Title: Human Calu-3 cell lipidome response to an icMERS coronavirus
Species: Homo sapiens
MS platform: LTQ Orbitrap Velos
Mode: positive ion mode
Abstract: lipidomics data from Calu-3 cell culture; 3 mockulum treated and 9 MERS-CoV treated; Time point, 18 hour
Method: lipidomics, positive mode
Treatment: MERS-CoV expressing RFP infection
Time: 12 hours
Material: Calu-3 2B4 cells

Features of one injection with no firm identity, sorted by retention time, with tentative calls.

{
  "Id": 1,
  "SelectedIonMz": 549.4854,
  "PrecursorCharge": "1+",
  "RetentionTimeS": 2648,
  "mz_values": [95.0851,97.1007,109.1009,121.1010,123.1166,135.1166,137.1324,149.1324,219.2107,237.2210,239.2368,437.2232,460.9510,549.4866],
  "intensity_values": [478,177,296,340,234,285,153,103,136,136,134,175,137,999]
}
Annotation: Likely formula C35H66O5 ([M+H-H2O]+, ion C35H65O4+). Likely class: Glycerolipids. Confidence 0.89.
Peak formulas, by exact mass: 95.0851 C7H11+; 97.1007 C7H13+; 109.1009 C8H13+; 121.1010 C9H13+; 123.1166 C9H15+; 135.1166 C10H15+; 137.1324 C10H17+; 149.1324 C11H17+; 219.2107 C16H27+; 237.2210 C16H29O+; 239.2368 C16H31O+; 549.4866 C35H65O4+ (precursor)

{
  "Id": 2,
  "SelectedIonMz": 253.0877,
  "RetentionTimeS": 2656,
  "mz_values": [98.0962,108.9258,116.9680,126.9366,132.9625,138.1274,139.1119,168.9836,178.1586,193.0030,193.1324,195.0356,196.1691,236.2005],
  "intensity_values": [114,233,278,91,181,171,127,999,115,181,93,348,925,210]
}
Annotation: Low-mass fragments fit 139.1119 C9H15O+.

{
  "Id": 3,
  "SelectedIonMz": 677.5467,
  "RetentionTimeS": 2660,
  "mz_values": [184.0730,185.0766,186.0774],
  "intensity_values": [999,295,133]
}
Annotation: Reads as inorganic or metal-containing ion. This scan alone may not settle the call. Confidence 0.78.

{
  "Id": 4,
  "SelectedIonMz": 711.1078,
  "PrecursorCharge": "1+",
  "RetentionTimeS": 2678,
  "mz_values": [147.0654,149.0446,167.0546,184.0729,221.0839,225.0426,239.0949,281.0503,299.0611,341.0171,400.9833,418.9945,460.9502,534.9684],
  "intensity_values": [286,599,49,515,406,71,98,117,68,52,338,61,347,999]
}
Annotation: Reads as siloxane background ion. Confidence 0.95.

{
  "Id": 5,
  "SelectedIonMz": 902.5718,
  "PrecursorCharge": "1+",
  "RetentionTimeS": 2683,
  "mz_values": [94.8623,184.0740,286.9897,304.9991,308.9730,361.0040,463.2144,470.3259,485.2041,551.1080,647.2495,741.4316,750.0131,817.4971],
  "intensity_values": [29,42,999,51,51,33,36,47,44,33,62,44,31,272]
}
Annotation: Probably PI 38:5, C47H81O13P, as [M+NH4]+. This ion alone may not settle the call. Confidence 0.86.
Peak formulas, by exact mass: 184.0740 C5H15NO4P+; 470.3259 C29H44NO4+; 741.4316 C39H66O11P+ loss of C8H19NO2

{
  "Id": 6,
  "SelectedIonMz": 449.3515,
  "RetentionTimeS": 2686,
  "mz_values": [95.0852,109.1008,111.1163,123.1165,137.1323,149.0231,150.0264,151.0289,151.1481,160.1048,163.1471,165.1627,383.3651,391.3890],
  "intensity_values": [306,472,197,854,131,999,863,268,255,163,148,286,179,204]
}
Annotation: Low-mass fragments fit 151.1481 C11H19+, 137.1323 C10H17+, 123.1165 C9H15+, 111.1163 C8H15+, 109.1008 C8H13+, 95.0852 C7H11+.

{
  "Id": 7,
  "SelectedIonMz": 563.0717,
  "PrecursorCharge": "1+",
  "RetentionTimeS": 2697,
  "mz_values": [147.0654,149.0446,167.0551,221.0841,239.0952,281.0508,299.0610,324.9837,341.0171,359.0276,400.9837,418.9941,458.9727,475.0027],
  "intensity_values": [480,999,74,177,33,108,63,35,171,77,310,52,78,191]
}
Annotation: Reads as siloxane background ion. Confidence 0.95.

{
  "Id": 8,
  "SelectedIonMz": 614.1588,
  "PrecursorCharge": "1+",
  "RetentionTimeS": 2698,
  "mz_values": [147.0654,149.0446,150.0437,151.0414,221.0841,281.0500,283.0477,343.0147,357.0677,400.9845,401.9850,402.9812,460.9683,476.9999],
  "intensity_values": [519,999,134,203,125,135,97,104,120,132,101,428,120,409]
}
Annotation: Reads as siloxane background ion. Confidence 0.95.

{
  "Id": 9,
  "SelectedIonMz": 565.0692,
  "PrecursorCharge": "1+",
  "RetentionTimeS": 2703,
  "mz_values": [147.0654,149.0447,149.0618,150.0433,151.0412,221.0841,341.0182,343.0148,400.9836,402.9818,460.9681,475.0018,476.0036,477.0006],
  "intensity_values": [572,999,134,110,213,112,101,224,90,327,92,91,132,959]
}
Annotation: Reads as siloxane background ion. Confidence 0.95.

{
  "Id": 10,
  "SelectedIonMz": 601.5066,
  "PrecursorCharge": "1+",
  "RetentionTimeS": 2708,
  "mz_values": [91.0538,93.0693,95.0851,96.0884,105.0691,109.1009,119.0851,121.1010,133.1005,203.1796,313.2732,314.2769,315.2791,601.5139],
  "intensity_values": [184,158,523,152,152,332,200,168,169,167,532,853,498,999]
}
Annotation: Low-mass fragments fit 133.1005 C10H13+, 121.1010 C9H13+, 119.0851 C9H11+, 109.1009 C8H13+, 105.0691 C8H9+, 95.0851 C7H11+, 93.0693 C7H9+, 91.0538 C7H7+. Often a marker: 91.0538 (benzyl or tropylium); isomers are possible.

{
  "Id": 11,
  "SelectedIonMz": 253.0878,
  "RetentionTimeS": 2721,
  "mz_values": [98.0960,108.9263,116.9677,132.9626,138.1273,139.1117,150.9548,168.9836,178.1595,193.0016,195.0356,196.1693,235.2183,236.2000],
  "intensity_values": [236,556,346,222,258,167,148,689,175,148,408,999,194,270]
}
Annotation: Low-mass fragments fit 139.1117 C9H15O+.

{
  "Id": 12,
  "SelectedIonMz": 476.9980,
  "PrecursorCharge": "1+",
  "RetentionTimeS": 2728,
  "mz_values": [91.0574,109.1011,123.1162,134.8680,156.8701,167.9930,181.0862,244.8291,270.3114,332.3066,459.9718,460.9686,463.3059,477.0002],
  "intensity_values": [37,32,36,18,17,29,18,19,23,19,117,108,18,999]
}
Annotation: Low-mass fragments fit 123.1162 C9H15+, 109.1011 C8H13+.

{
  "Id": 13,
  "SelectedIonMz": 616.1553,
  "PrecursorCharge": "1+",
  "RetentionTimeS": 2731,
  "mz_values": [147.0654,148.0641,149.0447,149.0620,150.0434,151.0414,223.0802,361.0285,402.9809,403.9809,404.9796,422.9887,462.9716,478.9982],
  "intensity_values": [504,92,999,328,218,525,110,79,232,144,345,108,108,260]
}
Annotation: Reads as siloxane background ion. Confidence 0.95.

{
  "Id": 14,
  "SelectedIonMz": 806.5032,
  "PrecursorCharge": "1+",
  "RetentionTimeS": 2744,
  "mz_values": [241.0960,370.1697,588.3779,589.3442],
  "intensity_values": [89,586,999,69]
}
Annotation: Likely formula C48H69N3O6 ([M+Na]+, ion C48H69N3NaO6+). Likely class: Benzene and substituted derivatives. This scan alone may not settle the call. Confidence 0.75.
Peak formulas, by exact mass: 241.0960 C14H13N2O2+
Possible structures for C48H69N3O6 [M+Na]+ (probability): Irganox 3114, CC(C)(C)c1cc(Cn2c(=O)n(Cc3cc(C(C)(C)C)c(O)c(C(C)(C)C)c3)c(=O)n(Cc3cc(C(C)(C)C)c(O)c(C(C)(C)C)c3)c2=O)cc(C(C)(C)C)c1O: 0.30; not listed: 0.70

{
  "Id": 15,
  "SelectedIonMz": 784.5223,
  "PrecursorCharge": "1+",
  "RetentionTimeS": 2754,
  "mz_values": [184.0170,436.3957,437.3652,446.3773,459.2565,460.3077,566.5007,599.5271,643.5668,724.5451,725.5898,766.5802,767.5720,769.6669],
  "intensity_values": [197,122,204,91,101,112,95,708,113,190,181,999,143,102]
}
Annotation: Tentative composition C48H70N3O6+. This ion alone may not settle the call.

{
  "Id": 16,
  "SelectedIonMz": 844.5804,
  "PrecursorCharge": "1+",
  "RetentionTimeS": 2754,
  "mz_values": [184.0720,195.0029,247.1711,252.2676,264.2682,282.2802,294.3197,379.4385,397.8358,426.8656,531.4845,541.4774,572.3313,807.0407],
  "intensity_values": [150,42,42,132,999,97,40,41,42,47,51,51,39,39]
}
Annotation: Tentatively the lipid PE 44:8 (C49H82NO8P, [M+H]+). This scan alone may not settle the call. Confidence 0.69.
Peak formulas, by exact mass: 184.0720 C9H12O4+•; 252.2676 C17H34N+; 264.2682 C18H34N+; 541.4774 C40H61+

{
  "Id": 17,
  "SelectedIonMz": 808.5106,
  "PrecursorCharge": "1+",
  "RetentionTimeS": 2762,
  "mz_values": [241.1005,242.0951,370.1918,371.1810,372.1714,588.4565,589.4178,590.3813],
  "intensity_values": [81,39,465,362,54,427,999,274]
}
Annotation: Tentative composition C48H69N3NaO6+. What was isolated is the M+2 isotope of that ion. Confidence 0.52.

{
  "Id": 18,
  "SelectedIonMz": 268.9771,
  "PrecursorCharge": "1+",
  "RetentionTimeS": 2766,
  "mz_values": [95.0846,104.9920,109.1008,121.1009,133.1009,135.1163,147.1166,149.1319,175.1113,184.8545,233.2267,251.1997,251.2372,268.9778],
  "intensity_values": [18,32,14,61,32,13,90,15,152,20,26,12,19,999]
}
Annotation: No annotation.

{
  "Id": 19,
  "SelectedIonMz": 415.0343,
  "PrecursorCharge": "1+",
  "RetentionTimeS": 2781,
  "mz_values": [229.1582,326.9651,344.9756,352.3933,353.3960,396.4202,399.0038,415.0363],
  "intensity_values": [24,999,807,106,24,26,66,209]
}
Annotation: Reads as inorganic or metal-containing ion. Confidence 0.80.

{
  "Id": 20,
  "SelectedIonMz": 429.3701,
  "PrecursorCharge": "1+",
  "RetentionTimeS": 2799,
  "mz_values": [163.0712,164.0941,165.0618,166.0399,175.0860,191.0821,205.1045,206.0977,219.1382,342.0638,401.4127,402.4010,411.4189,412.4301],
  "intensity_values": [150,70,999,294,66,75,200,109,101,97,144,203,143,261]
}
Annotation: The ion is C29H49O2+. This scan alone may not settle the call. Much of the strong signal is not assigned to this ion.

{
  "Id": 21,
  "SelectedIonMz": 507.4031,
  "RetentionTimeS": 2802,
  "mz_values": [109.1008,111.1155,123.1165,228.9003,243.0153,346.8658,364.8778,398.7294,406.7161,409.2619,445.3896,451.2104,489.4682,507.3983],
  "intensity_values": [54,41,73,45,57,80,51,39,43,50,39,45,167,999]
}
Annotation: Low-mass fragments fit 123.1165 C9H15+, 109.1008 C8H13+.

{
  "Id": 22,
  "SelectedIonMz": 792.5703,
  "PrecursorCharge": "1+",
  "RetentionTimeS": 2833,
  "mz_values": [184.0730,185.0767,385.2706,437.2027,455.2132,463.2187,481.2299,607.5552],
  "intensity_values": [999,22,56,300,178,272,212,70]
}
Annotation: Likely formula C42H82NO10P ([M+H]+, ion C42H83NO10P+). Likely class: Glycerophospholipids. Confidence 0.75.
Peak formulas, by exact mass: 184.0730 C5H15NO4P+; 385.2706 C18H42O6P+

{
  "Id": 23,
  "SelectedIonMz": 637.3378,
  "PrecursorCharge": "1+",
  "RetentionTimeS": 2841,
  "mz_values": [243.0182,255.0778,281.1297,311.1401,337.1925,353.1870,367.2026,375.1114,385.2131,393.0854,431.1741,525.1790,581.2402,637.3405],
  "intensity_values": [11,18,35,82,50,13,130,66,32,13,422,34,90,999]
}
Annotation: Tentative formulas, best first: C34H55O7P2+, score 0.41.

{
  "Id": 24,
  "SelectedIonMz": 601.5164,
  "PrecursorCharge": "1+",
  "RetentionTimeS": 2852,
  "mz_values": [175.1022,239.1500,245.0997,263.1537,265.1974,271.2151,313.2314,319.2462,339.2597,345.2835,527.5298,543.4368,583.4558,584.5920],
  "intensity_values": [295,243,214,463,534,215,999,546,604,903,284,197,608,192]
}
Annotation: The ion is C39H69O4+. This scan alone may not settle the call.

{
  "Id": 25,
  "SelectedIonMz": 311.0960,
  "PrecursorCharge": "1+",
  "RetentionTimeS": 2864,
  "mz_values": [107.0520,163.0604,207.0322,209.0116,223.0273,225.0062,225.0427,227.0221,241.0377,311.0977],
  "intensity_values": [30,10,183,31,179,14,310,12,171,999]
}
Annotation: Reads as siloxane background ion. Confidence 0.95.

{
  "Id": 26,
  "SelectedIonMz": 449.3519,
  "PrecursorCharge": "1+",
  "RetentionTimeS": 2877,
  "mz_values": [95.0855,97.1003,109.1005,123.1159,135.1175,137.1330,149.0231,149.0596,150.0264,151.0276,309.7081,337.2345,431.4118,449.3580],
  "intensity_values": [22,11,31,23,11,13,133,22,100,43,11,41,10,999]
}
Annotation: Low-mass fragments fit 109.1005 C8H13+, 95.0855 C7H11+.

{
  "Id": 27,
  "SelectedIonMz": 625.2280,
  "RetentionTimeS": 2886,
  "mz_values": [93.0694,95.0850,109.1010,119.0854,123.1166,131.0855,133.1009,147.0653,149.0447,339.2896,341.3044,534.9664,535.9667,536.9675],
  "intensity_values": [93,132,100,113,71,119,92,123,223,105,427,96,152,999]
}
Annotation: Low-mass fragments fit 147.0653 C6H11O4+, 133.1009 C10H13+, 131.0855 C10H11+, 123.1166 C9H15+, 119.0854 C9H11+, 109.1010 C8H13+, 95.0850 C7H11+, 93.0694 C7H9+.

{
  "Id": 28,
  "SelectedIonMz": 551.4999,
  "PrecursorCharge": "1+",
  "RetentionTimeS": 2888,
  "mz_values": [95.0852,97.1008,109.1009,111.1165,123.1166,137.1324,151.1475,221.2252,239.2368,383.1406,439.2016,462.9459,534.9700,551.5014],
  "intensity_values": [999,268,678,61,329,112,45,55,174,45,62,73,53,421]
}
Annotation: The ion is C35H67O4+. Likely class: Glycerolipids. Confidence 1.00.
Peak formulas, by exact mass: 95.0852 C7H11+; 97.1008 C7H13+; 109.1009 C8H13+; 111.1165 C8H15+; 123.1166 C9H15+; 137.1324 C10H17+; 151.1475 C11H19+; 221.2252 C16H29+; 239.2368 C16H31O+; 551.5014 C35H67O4+ (precursor)

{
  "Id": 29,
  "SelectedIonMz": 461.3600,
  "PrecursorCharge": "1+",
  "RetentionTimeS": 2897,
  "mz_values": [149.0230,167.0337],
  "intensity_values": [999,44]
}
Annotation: Tentatively 1-O-decyl 2-O-(9-methyldecyl) benzene-1,2-dicarboxylate, CCCCCCCCCCOC(=O)c1ccccc1C(=O)OCCCCCCCCC(C)C or a related isomer (C29H48O4, [M+H]+). Likely class: Benzene and substituted derivatives. Confidence 0.52.
Peak formulas, by exact mass: 149.0230 C8H5O3+; 167.0337 C8H7O4+
Possible structures for C29H48O4 [M+H]+ (probability): 1-O-decyl 2-O-undecyl benzene-1,2-dicarboxylate, CCCCCCCCCCCOC(=O)c1ccccc1C(=O)OCCCCCCCCCC: 0.25; CCCCCCCCCCCCCCOC(=O)c1ccccc1C(=O)OC(C(C)C)C(C)C: 0.04; 2-O-heptan-2-yl 1-O-tetradecyl benzene-1,2-dicarboxylate, CCCCCCCCCCCCCCOC(=O)c1ccccc1C(=O)OC(C)CCCCC: 0.03; 1-O-decyl 2-O-(9-methyldecyl) benzene-1,2-dicarboxylate, CCCCCCCCCCOC(=O)c1ccccc1C(=O)OCCCCCCCCC(C)C: 0.03; not listed: 0.65
